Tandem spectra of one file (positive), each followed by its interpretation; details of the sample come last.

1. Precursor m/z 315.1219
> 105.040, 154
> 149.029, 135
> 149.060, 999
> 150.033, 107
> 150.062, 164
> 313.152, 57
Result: [M+H]+ of C18H18O5, probably Diethylene glycol dibenzoate, O=C(OCCOCCOC(=O)c1ccccc1)c1ccccc1. A better scan would help confirm this. RT 143 s.
Possible structures for C18H18O5 [M+H]+ (probability): Diethylene glycol dibenzoate, O=C(OCCOCCOC(=O)c1ccccc1)c1ccccc1: 76% | something else: 24%
Fragment ions: 149.060 C9H9O2+ (piece *CCOC(=O)c1ccccc1)

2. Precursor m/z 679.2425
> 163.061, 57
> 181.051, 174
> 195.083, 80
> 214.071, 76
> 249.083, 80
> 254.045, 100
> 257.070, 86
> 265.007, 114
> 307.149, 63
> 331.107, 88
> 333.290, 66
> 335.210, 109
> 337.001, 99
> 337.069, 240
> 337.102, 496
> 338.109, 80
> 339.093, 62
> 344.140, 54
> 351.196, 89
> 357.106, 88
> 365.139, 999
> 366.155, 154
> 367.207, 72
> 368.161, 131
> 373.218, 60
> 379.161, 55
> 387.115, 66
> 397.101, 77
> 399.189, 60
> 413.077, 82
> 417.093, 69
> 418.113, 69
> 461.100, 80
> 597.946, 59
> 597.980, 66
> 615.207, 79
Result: Best ion formula, uncertain: C35H35N8O5S+. RT 171 s.
Possible structures for C35H34N8O5S [M+H]+ (probability): [C-]#[N+]C(=Cc1cc2c(s1)-c1ccc(N(C)CCOC(=O)NCc3ccc(COc4nc(N)nc5nc[nH]c45)cc3)cc1C2(C)C)C(=O)OC: 20% | COC(=O)C(C#N)=Cc1cc2c(s1)-c1ccc(N(C)CCOC(=O)NCc3ccc(COc4nc(N)nc5nc[nH]c45)cc3)cc1C2(C)C: 10% | something else: 70%

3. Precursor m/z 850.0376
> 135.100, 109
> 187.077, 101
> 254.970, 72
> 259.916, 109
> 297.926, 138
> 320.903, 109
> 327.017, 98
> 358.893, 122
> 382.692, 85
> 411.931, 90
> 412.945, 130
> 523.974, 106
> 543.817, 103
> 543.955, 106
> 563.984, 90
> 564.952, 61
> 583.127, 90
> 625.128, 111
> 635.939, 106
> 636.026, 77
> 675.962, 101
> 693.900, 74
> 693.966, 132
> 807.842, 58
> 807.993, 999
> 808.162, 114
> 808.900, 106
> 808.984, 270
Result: Losses from the precursor: C3H6 to 807.993. Small ions: 135.100 C6H15O3+. RT 150 s.

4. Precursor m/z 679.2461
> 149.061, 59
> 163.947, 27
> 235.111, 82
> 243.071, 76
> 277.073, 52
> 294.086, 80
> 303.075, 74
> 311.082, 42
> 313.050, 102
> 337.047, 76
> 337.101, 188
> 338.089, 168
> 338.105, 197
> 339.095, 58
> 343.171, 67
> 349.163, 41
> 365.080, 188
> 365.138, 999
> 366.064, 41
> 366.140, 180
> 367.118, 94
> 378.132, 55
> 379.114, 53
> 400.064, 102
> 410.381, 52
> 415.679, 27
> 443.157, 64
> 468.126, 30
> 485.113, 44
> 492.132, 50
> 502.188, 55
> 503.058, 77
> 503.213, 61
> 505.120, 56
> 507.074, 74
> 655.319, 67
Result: No annotation. RT 159 s.

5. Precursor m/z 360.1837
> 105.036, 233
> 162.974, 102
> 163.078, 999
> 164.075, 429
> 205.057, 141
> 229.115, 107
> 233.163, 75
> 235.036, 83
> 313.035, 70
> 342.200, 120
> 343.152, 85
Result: The ion is C20H26NO5+. A better scan would help confirm this. Some main peaks are unassigned, so the spectrum may be mixed. RT 165 s.

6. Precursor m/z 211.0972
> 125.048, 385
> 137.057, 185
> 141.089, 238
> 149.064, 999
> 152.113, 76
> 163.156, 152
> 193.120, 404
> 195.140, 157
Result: The ion is C11H15O4+. A better scan would help confirm this. Some main peaks are unassigned, so the spectrum may be mixed. RT 170 s.

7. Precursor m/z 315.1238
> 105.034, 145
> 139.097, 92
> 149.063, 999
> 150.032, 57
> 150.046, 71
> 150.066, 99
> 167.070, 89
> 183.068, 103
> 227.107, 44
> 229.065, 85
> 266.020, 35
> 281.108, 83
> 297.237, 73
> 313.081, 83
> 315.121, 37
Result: The ion is C18H19O5+. A better scan would help confirm this. Some main peaks are unassigned, so the spectrum may be mixed. RT 142 s.

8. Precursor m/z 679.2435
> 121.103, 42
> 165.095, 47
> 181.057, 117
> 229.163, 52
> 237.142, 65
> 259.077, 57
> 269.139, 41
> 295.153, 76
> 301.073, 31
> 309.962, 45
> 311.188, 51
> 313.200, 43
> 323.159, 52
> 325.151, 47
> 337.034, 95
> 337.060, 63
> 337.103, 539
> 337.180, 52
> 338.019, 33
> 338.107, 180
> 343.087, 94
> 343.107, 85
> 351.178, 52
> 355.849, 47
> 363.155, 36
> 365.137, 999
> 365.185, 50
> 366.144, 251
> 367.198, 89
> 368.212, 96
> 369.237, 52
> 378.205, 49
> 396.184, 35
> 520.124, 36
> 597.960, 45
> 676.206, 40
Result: Best ion formula, uncertain: C35H35N8O5S+. RT 174 s.
Possible structures for C35H34N8O5S [M+H]+ (probability): [C-]#[N+]C(=Cc1cc2c(s1)-c1ccc(N(C)CCOC(=O)NCc3ccc(COc4nc(N)nc5nc[nH]c45)cc3)cc1C2(C)C)C(=O)OC: 29% | COC(=O)C(C#N)=Cc1cc2c(s1)-c1ccc(N(C)CCOC(=O)NCc3ccc(COc4nc(N)nc5nc[nH]c45)cc3)cc1C2(C)C: 9% | something else: 62%
Fragment ions: 165.095 C7H17O2S+

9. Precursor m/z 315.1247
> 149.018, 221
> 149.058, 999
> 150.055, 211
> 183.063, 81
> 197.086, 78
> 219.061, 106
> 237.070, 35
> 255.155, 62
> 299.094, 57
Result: The ion is C18H19O5+. A better scan would help confirm this. Some main peaks are unassigned, so the spectrum may be mixed. RT 141 s.

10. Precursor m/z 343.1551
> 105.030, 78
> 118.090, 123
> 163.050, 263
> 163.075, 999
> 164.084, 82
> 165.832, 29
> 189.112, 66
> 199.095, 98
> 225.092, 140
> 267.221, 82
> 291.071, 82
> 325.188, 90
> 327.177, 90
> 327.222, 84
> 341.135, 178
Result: [M+H]+ of C20H22O5, probably Di(propylene glycol) dibenzoate, CC(COCC(C)OC(=O)c1ccccc1)OC(=O)c1ccccc1. RT 161 s.
Possible structures for C20H22O5 [M+H]+ (probability): Di(propylene glycol) dibenzoate, CC(COCC(C)OC(=O)c1ccccc1)OC(=O)c1ccccc1: 81% | something else: 19%
Fragment ions: 225.092 C15H13O2+ | 199.095 C10H15O4+ | 189.112 C9H17O4+ | 163.075 C10H11O2+ (piece *CC(C)OC(=O)c1ccccc1)

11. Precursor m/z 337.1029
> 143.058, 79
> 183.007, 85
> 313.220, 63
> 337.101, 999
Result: The ion is C18H18NaO5+. This ion alone may not settle the call. RT 141 s.

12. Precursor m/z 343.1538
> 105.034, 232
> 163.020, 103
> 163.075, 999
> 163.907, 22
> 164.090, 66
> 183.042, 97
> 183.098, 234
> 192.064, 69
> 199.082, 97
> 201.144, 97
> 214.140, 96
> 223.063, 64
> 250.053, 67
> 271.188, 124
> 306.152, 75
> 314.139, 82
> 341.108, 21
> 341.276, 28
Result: [M+H]+ of C20H22O5, probably Di(propylene glycol) dibenzoate, CC(COCC(C)OC(=O)c1ccccc1)OC(=O)c1ccccc1. RT 162 s.
Possible structures for C20H22O5 [M+H]+ (probability): Di(propylene glycol) dibenzoate, CC(COCC(C)OC(=O)c1ccccc1)OC(=O)c1ccccc1: 81% | something else: 19%
Fragment ions: 163.075 C10H11O2+ (piece *CC(C)OC(=O)c1ccccc1) | 105.034 C7H5O+ benzoyl

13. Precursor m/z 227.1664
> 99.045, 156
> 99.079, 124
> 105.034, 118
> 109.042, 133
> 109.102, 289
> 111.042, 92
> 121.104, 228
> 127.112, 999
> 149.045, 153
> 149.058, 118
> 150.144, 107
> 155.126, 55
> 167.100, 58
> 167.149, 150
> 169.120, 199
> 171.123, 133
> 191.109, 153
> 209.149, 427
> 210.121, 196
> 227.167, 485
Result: Small ions: 109.102 C8H13+, 99.045 C5H7O2+. RT 178 s.

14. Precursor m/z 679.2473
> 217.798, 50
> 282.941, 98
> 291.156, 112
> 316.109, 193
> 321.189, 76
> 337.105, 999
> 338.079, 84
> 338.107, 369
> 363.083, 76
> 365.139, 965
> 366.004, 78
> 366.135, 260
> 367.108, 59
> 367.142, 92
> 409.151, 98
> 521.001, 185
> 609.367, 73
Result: Best ion formula, uncertain: C35H35N8O5S+. A better scan would help confirm this. RT 142 s.
Possible structures for C35H34N8O5S [M+H]+ (probability): [C-]#[N+]C(=Cc1cc2c(s1)-c1ccc(N(C)CCOC(=O)NCc3ccc(COc4nc(N)nc5nc[nH]c45)cc3)cc1C2(C)C)C(=O)OC: 21% | COC(=O)C(C#N)=Cc1cc2c(s1)-c1ccc(N(C)CCOC(=O)NCc3ccc(COc4nc(N)nc5nc[nH]c45)cc3)cc1C2(C)C: 6% | something else: 73%

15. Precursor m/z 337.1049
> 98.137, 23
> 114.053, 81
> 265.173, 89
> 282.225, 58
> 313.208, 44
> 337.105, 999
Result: The ion is C18H18NaO5+. This ion alone may not settle the call. RT 154 s.

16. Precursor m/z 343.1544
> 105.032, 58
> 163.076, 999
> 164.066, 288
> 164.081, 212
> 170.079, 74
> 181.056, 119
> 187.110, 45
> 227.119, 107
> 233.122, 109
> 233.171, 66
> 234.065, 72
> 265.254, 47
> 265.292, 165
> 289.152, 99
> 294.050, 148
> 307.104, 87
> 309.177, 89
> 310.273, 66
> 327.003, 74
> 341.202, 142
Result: [M+H]+ of C20H22O5, probably Di(propylene glycol) dibenzoate, CC(COCC(C)OC(=O)c1ccccc1)OC(=O)c1ccccc1. Some main peaks are unassigned, so the spectrum may be mixed. RT 160 s.

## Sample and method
Source: Homo sapiens
Instrument: maXis
This injection: method: reverse phase C18, positive ESI, maXis II; clinical group: deceased; material: skin swab; extract: 80% methanol; treatment: decomposition of donor body outdoors
Study: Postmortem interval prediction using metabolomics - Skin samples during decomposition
